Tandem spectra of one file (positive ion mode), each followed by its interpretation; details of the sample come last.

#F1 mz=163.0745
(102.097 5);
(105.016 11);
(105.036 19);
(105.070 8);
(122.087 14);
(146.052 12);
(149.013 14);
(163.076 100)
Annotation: The ion is C10H11O2+. This scan alone may not settle the call. Eluted at 129 s.

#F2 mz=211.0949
(98.992 6);
(105.033 69) C7H5O+;
(110.111 6);
(113.949 8);
(135.078 8);
(147.083 7);
(149.061 100) C9H9O2+ (C2H6O2 lost);
(151.071 7);
(190.076 6);
(193.080 9);
(193.095 15);
(193.123 12);
(193.157 6);
(211.096 54) C11H15O4+ (precursor)
Annotation: Likely formula C11H14O4 ([M+H]+, ion C11H15O4+). This scan alone may not settle the call. Eluted at 130 s.
Chance of each structure for C11H14O4 [M+H]+: 0.22 2-(2-Hydroxyethoxy)ethyl benzoate, O=C(OCCOCCO)c1ccccc1 | 0.04 2-(methoxymethoxy)ethyl benzoate, COCOCCOC(=O)c1ccccc1 | 0.74 not listed

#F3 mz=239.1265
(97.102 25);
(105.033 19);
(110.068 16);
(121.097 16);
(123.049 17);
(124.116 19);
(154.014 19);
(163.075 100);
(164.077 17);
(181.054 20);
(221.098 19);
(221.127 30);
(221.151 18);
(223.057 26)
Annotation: The ion is C13H19O4+. This scan alone may not settle the call. Eluted at 131 s.

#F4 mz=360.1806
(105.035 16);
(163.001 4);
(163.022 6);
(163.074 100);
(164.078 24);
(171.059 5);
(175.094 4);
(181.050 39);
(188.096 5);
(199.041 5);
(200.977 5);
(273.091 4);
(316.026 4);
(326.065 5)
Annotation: Tentative composition C20H26NO5+. Some main peaks are unassigned, so the spectrum may be mixed. Eluted at 132 s.

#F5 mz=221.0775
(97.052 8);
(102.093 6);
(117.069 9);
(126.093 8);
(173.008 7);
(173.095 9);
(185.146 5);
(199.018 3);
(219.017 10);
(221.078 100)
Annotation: The ion is C10H14NaO4+. This ion alone may not settle the call. Eluted at 133 s.

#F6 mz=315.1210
(105.035 4);
(149.059 100) C9H9O2+;
(150.060 11);
(167.070 8) C9H11O3+;
(178.064 4);
(194.057 6);
(195.066 5) C10H11O4+;
(197.078 12);
(209.082 18) C11H13O4+;
(227.087 9);
(251.089 3);
(263.089 6) C14H15O5+ (C4H4 lost);
(281.098 14);
(299.108 4)
Annotation: [M+H]+ of C18H18O5; a weak lead is Diethylene glycol dibenzoate, O=C(OCCOCCOC(=O)c1ccccc1)c1ccccc1 or something close to it. This scan alone may not settle the call. Eluted at 133 s.
Chance of each structure for C18H18O5 [M+H]+: 0.27 Diethylene glycol dibenzoate, O=C(OCCOCCOC(=O)c1ccccc1)c1ccccc1 | 0.73 not listed

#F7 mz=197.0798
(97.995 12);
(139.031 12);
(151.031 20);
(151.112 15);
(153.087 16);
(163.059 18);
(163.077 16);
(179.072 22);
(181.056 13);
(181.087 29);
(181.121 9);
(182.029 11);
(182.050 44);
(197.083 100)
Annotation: The ion is C10H13O4+. This scan alone may not settle the call. Eluted at 136 s.

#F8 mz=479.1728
(115.037 16) C5H7O3+;
(133.049 28) C5H9O4+;
(167.070 15) C9H11O3+;
(185.080 89) C9H13O4+;
(194.061 15);
(197.078 43);
(209.080 100) C11H13O4+;
(227.089 87) C11H15O5+;
(251.089 29) C13H15O5+;
(251.123 23);
(281.099 71);
(299.110 43) C14H19O7+;
(311.111 19) C15H19O7+;
(317.122 34) C14H21O8+
Annotation: Likely Kelampayoside A, COc1cc(OC2OC(COC3OCC(O)(CO)C3O)C(O)C(O)C2O)cc(OC)c1OC or a close isomer (C20H30O13, [M+H]+). Eluted at 136 s.
Chance of each structure for C20H30O13 [M+H]+: 0.24 Kelampayoside A, COc1cc(OC2OC(COC3OCC(O)(CO)C3O)C(O)C(O)C2O)cc(OC)c1OC | 0.03 COc1cc(OC2OC(COC3OCC(O)C(O)C3O)C(O)C(O)C2O)cc(OC)c1OC | 0.73 not listed

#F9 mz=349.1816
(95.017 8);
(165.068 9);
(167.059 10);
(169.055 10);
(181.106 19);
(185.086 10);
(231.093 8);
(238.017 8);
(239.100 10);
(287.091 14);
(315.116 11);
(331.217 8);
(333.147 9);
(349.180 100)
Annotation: Tentative composition C14H30NaO8+. This ion alone may not settle the call. Eluted at 141 s.

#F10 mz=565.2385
(105.028 3);
(227.987 2);
(241.109 2);
(251.123 100) C12H20NaO4+;
(252.125 13);
(253.129 3);
(286.105 3);
(323.104 3);
(323.146 3);
(337.098 18);
(365.131 6);
(385.170 3);
(390.362 3);
(394.984 2)
Annotation: Tentative composition C30H38NaO9+. Eluted at 141 s.

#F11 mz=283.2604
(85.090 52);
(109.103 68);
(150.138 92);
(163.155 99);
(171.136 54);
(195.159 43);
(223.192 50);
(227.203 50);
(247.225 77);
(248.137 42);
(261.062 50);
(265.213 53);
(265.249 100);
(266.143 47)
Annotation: Tentative composition C18H35O2+. This scan alone may not settle the call. Some main peaks are unassigned, so the spectrum may be mixed. Eluted at 141 s.

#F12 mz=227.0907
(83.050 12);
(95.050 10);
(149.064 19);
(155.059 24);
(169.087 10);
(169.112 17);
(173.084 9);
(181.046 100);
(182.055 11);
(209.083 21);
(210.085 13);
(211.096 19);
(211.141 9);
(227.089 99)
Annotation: The ion is C11H15O5+. This scan alone may not settle the call. Some main peaks are unassigned, so the spectrum may be mixed. Eluted at 143 s.

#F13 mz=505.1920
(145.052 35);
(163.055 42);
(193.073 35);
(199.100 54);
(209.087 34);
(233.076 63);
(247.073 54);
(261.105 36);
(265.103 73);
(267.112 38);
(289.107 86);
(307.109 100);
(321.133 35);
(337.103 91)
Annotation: Tentative composition C22H33O13+. This scan alone may not settle the call. Some main peaks are unassigned, so the spectrum may be mixed. Eluted at 145 s.

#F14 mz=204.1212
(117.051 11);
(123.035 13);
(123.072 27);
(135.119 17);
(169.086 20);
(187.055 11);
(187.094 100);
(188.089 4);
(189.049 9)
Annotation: The ion is C9H18NO4+. This scan alone may not settle the call. Eluted at 145 s.

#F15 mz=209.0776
(95.048 2);
(105.020 4) C3H5O4+;
(105.036 6);
(107.074 3);
(125.098 4);
(135.087 3);
(145.086 3) C7H13O3+ (C2HNaO lost);
(149.022 5) C6H6NaO3+ (C3H8O lost);
(149.058 24) C7H10NaO2+ (C2H4O2 lost);
(149.087 3);
(177.040 4);
(181.080 3);
(193.085 3);
(209.078 100) C9H14NaO4+ (precursor)
Annotation: Tentative composition C9H14NaO4+. Eluted at 146 s.

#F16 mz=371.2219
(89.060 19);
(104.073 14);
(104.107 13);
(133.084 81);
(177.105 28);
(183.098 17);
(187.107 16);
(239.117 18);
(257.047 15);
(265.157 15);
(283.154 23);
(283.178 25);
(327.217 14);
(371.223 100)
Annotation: Small ions: 104.107 C5H14NO+, 89.060 C4H9O2+. Commonly read as 104.107 (choline), 89.060 (polyethylene glycol unit), though other structures fit. Eluted at 146 s.

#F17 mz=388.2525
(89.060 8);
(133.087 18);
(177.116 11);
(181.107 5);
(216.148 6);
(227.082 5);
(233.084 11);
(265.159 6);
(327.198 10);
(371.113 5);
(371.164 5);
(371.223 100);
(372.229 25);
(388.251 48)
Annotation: Tentative composition C16H38NO9+. This ion alone may not settle the call. Eluted at 147 s.

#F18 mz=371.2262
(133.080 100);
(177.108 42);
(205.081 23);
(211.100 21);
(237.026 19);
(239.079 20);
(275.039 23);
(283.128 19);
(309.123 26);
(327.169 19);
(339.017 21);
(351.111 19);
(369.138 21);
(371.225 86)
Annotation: The ion is C16H35O9+. This scan alone may not settle the call. Some main peaks are unassigned, so the spectrum may be mixed. Eluted at 148 s.

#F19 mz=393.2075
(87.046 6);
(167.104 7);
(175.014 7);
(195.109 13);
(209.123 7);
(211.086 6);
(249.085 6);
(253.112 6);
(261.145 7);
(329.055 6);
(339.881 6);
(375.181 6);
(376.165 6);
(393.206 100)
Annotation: Tentative composition C16H34NaO9+. This ion alone may not settle the call. Eluted at 149 s.

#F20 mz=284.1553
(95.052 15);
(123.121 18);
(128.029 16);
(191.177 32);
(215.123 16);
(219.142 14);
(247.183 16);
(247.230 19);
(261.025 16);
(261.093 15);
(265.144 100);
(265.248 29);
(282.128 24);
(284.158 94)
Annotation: No confident match or formula. Eluted at 149 s.

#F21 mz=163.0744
(105.034 19) C7H5O+ (C3H6O lost);
(145.102 8);
(151.572 10);
(163.077 100) C10H11O2+ (precursor)
Annotation: Likely formula C10H10O2 ([M+H]+, ion C10H11O2+). This scan alone may not settle the call. Eluted at 150 s.
Chance of each structure for C10H10O2 [M+H]+: 0.24 Benzoylacetone, CC(=O)CC(=O)c1ccccc1 | 0.09 Allyl benzoate, C=CCOC(=O)c1ccccc1 | 0.05 [6-(2-methoxyethenyl)cyclohexa-2,4-dien-1-ylidene]methanone, COC=CC1C=CC=CC1=C=O | 0.62 not listed

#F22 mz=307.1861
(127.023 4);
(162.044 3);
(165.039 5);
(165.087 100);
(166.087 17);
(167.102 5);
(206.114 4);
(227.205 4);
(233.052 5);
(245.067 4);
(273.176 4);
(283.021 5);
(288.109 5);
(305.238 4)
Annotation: Candidate ion formulas, none certain: C13H27N2O6+ (score 0.12, explains 49%). Eluted at 154 s.

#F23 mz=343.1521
(105.034 25) C7H5O+;
(109.072 5);
(163.022 5);
(163.074 100) C10H11O2+;
(164.050 7);
(164.078 12);
(181.044 9);
(181.119 5);
(215.029 4);
(230.168 4);
(282.074 4);
(288.077 4);
(341.165 5);
(341.200 4)
Annotation: [M+H]+ of C20H22O5; best candidate, uncertain: Di(propylene glycol) dibenzoate, CC(COCC(C)OC(=O)c1ccccc1)OC(=O)c1ccccc1. Eluted at 154 s.
Chance of each structure for C20H22O5 [M+H]+: 0.63 Di(propylene glycol) dibenzoate, CC(COCC(C)OC(=O)c1ccccc1)OC(=O)c1ccccc1 | 0.09 2-(2-benzoyloxypropoxy)propyl benzoate, CC(COC(=O)c1ccccc1)OCC(C)OC(=O)c1ccccc1 | 0.06 3-(3-benzoyloxypropoxy)propyl benzoate, O=C(OCCCOCCCOC(=O)c1ccccc1)c1ccccc1 | 0.22 not listed

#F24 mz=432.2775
(89.060 9) C4H9O2+;
(133.081 19);
(177.080 9);
(177.116 23);
(221.116 7) C13H17O3+;
(221.134 8) C17H17+;
(225.073 6);
(225.111 7) C12H17O4+;
(233.082 7);
(415.128 6);
(415.190 11);
(415.251 100) C18H39O10+ (NH3 lost);
(416.254 21);
(432.280 77) C18H42NO10+ (precursor)
Annotation: Tentative composition C18H42NO10+. This ion alone may not settle the call. Eluted at 155 s.

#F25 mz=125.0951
(84.958 17);
(97.064 10) C6H9O+ (C2H4 lost);
(107.087 15) C8H11+ (H2O lost);
(115.959 7);
(125.095 100) C8H13O+ (precursor)
Annotation: Likely formula C8H12O ([M+H]+, ion C8H13O+). Eluted at 155 s.
Chance of each structure for C8H12O [M+H]+: 0.05 2,5-bis(ethenyl)oxolane, C=CC1CCC(C=C)O1 | 0.04 2,4,5,6,7,7a-hexahydro-1-benzofuran, C1=C2CCCCC2OC1 | 0.03 6-ethenylcyclohex-2-en-1-ol, C=CC1CCC=CC1O | 0.88 not listed

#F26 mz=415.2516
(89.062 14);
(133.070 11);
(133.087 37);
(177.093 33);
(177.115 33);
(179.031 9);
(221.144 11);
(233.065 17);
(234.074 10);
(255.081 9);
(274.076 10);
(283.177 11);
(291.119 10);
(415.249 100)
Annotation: The ion is C18H39O10+. This scan alone may not settle the call. Eluted at 155 s.

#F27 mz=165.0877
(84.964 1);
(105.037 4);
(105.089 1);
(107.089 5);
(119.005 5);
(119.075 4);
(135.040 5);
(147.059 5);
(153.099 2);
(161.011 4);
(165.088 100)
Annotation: Tentative composition C8H14NaO2+. This ion alone may not settle the call. Eluted at 156 s.

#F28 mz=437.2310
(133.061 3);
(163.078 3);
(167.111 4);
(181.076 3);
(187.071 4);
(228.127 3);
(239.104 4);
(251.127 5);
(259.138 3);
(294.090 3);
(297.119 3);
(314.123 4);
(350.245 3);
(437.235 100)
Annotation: Tentative composition C18H38NaO10+. This ion alone may not settle the call. Eluted at 156 s.

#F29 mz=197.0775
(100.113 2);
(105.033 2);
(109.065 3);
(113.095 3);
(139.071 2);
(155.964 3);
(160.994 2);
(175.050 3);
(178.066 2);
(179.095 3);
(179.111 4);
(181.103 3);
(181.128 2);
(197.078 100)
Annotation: The ion is C8H14NaO4+. This ion alone may not settle the call. Eluted at 159 s.

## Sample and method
Sample origin: Homo sapiens
MS platform: maXis
Preparation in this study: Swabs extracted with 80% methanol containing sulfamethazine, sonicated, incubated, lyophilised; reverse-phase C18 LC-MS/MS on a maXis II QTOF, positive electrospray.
Sample: material: skin swab; clinical group: deceased; treatment: decomposition of donor body outdoors; method: reverse phase C18, positive ESI, maXis II; extract: 80% methanol
Data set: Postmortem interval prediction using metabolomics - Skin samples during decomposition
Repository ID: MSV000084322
